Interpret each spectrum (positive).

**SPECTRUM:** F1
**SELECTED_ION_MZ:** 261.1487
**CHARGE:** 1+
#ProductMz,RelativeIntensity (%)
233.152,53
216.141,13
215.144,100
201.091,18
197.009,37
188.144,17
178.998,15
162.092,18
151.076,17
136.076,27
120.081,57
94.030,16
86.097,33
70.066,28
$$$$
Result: Mass differences fit CH2O2 to 215.144. By mass alone: 86.097 C5H12N+, 70.066 C4H8N+. Eluted at 718 s.

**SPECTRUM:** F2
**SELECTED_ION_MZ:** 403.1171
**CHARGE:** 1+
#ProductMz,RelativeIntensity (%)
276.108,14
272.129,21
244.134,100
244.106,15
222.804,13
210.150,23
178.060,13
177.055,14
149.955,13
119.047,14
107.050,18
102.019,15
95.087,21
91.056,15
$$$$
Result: By mass alone: 107.050 C7H7O+, 102.019 C3H4NO3+, 95.087 C7H11+. Eluted at 719 s.

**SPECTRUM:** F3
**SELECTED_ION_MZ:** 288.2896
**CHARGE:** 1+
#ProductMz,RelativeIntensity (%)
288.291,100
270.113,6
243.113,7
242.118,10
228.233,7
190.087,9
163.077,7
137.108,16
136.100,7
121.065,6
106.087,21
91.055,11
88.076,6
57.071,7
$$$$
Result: The ion is C17H38NO2+. Eluted at 720 s.

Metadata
Source given for the study: cereal vinegar sediment (food)
Instrument: Q Exactive HF-X
Study design: Untargeted LC-MS/MS profiling of the metabolite composition of cereal vinegar sediment, a precipitate from traditional grain vinegar. Runs are replicate extracts of the same sediment in positive mode; the hepatoprotective mouse study is not part of these runs.
Sample: material: cereal vinegar sediment; method: positive mode, HSS T3, Q Exactive HF-X; extract: 80% methanol
Title: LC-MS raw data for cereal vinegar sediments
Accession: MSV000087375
